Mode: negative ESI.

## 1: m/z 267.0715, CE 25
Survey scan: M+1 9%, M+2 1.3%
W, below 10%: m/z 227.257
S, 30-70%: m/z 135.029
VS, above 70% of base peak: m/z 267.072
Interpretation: Ion C10H11N4O5-, likely [M-H]- of C10H12N4O5; structure open. A better scan would help confirm this. Estimated probability 0.87. Observed at 0.9 min.
Chance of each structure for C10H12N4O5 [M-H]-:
14% Inosine, O=c1nc[nH]c2c1ncn2C1OC(CO)C(O)C1O
14% Allopurinol riboside, OCC1OC(n2ncc3c(O)ncnc32)C(O)C1O
3% 2-(6-hydroxypurin-9-yl)oxane-3,4,5-triol, Oc1ncnc2c1ncn2C1OCC(O)C(O)C1O
69% none of these

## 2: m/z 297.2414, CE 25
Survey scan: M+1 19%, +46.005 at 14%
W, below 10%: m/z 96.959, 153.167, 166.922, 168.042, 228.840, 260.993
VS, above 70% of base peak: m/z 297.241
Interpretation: Best ion formula, uncertain: C18H33O3-. A better scan would help confirm this. Observed at 0.9 min.

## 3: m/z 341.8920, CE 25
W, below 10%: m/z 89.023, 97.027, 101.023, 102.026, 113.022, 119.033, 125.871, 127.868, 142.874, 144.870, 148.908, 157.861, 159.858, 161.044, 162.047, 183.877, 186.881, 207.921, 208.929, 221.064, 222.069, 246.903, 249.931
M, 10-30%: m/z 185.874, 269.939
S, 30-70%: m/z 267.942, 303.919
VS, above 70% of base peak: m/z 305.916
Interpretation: Likely inorganic or metal-containing ion. Estimated probability 0.80. Observed at 0.9 min.

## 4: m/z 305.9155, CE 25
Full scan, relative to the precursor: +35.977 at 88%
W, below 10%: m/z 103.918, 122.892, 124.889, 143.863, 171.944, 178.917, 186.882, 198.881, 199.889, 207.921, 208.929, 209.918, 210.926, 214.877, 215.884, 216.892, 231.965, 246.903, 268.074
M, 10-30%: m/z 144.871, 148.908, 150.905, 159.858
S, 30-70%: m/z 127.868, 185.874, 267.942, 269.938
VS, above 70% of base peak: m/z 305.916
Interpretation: Likely inorganic or metal-containing ion. Estimated probability 0.80. Observed at 0.9 min.

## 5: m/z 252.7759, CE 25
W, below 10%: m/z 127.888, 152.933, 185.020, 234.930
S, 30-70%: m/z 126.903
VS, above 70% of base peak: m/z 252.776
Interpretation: Likely inorganic or metal-containing ion. Estimated probability 0.65. Observed at 0.9 min.

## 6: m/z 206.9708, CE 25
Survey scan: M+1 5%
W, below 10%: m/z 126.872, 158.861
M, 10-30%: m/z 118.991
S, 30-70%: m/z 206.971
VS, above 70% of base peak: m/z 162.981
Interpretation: Likely inorganic or metal-containing ion. Estimated probability 0.80. Observed at 0.9 min.

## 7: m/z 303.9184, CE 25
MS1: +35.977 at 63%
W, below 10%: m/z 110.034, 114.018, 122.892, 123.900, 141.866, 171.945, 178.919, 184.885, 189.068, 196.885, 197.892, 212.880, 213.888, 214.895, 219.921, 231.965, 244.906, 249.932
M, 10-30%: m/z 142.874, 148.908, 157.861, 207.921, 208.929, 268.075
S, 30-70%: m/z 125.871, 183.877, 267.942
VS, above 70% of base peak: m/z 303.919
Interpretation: Likely inorganic or metal-containing ion. Estimated probability 0.80. Observed at 0.9 min.

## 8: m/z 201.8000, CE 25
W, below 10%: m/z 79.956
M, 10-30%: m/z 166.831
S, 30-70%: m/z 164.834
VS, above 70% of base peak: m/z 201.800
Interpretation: Likely inorganic or metal-containing ion. Estimated probability 0.80. Observed at 0.9 min.

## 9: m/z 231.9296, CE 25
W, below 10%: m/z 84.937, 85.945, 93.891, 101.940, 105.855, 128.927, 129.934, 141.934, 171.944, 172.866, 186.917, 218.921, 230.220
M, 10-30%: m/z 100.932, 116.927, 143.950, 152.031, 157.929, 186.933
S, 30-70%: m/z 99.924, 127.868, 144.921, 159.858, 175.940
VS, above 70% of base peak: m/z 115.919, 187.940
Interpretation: Likely inorganic or metal-containing ion. Estimated probability 0.80. Observed at 0.9 min.

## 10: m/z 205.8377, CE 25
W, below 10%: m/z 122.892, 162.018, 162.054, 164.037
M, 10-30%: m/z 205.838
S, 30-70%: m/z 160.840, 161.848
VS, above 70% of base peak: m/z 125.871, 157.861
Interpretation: Likely inorganic or metal-containing ion. Estimated probability 0.80. Observed at 0.9 min.

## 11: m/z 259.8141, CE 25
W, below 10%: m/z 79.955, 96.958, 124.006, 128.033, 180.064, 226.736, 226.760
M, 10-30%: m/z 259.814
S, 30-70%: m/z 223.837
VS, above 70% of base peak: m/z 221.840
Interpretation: Likely inorganic or metal-containing ion. Estimated probability 0.80. Observed at 0.9 min.

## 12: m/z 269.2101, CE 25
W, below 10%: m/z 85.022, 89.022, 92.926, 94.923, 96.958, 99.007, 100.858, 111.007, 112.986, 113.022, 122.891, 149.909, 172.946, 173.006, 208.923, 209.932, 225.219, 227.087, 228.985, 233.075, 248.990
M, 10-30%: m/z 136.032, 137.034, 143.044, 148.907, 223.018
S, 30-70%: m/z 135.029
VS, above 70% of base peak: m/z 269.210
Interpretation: Best ion formula, uncertain: C16H29O3-. A better scan would help confirm this. Observed at 0.9 min.

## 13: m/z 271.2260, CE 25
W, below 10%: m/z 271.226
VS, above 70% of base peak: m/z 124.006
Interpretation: Best ion formula, uncertain: C16H31O3-. A better scan would help confirm this. Some main peaks are unassigned, so the spectrum may be mixed. The spectrum may be mixed. Observed at 0.9 min.

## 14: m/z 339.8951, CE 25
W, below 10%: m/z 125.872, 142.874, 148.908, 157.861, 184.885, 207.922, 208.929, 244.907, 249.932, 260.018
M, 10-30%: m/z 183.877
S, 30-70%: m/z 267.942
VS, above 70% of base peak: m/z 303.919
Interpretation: Likely inorganic or metal-containing ion. Estimated probability 0.80. Observed at 0.9 min.

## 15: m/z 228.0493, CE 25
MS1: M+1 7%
W, below 10%: m/z 96.044, 99.007, 100.010, 112.010, 113.990, 140.033 [C6H6NO3- (loss of C3H4O3)], 174.011
VS, above 70% of base peak: m/z 168.028 [C7H6NO4- (loss of C2H4O2)], 228.049 [precursor]
Interpretation: Composition C9H10NO6-; not identified further. A better scan would help confirm this. Estimated probability 0.92. Observed at 0.9 min.

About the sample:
Organism: Mus musculus
Acquired on: Thermo Q Exactive Plus Orbitrap
Time: 16 weeks
Genotype: wild type
Method: negative mode, reversed phase C18
Material: liver
Treatment: normal diet
Sample: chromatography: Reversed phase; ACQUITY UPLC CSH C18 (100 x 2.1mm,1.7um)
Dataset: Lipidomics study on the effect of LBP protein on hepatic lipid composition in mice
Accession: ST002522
